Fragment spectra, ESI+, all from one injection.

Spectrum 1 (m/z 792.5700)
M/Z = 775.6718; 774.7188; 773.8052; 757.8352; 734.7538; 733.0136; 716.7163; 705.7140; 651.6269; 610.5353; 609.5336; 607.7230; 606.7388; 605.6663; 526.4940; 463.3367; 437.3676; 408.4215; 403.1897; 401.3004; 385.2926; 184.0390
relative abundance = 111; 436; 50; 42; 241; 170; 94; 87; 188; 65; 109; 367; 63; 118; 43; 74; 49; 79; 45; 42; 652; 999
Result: Tentative composition C42H83NO10P+. Estimated probability 0.66. tR 2944 s.

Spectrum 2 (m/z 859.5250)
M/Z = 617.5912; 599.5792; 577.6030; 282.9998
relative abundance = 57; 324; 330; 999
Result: A weak lead: PI 34:1, C43H81O13P, [M+Na]+. This scan alone may not settle the call. Estimated probability 0.68. tR 2938 s.

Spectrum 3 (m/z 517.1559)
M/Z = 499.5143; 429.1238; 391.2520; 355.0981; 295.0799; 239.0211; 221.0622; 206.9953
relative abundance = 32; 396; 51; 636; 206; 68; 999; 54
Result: Likely siloxane background ion. This scan alone may not settle the call. Estimated probability 0.93. tR 2950 s.

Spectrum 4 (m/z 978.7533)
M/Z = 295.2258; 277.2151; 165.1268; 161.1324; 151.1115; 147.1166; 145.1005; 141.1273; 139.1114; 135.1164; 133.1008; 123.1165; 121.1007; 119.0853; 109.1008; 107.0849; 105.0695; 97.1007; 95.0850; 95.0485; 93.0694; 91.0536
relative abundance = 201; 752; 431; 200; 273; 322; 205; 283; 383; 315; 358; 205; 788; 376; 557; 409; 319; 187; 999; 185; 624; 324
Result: Likely formula C57H100O11 ([M+NH4]+, ion C57H104NO11+). Class: Glycerolipids. Estimated probability 0.75. tR 2963 s.

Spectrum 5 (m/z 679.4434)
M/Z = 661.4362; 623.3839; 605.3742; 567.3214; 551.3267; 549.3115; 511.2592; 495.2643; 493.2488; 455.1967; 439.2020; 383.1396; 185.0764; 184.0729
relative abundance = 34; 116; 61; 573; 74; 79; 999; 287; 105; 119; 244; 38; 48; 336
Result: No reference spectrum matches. Candidate ion formulas, none certain: C42H64O5P+ 0.33. Mass differences fit C4H8 to 623.3839. tR 2944 s.

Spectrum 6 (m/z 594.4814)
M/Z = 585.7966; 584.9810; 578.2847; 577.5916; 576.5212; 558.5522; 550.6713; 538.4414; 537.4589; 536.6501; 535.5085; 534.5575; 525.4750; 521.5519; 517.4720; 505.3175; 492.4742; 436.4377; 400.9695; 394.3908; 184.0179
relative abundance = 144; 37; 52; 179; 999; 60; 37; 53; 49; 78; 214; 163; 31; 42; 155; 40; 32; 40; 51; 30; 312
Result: Ion formula C32H69NO6P+; adduct and structure open. This scan alone may not settle the call. tR 2957 s.

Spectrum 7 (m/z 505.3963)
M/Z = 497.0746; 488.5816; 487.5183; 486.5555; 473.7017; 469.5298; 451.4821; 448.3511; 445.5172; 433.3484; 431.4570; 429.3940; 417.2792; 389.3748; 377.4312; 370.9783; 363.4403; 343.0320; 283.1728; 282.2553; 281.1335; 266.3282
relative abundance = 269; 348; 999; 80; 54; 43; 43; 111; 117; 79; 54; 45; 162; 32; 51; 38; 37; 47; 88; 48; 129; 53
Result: Likely siloxane background ion. This scan alone may not settle the call. Estimated probability 0.93. tR 2941 s.

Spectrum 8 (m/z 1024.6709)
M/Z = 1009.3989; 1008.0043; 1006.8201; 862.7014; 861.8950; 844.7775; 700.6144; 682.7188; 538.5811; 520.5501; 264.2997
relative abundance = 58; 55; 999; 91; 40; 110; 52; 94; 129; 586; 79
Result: Tentative composition C52H98NO18+. This scan alone may not settle the call. Much of the strong signal is not assigned to this ion. tR 2959 s.

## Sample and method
Organism: Homo sapiens
Instrument: LTQ Orbitrap Velos
Sample: method: lipidomics, positive mode; treatment: MERS-CoV delta35 mutant infection; material: Calu-3 2B4 cells; time: 3 hours
Study: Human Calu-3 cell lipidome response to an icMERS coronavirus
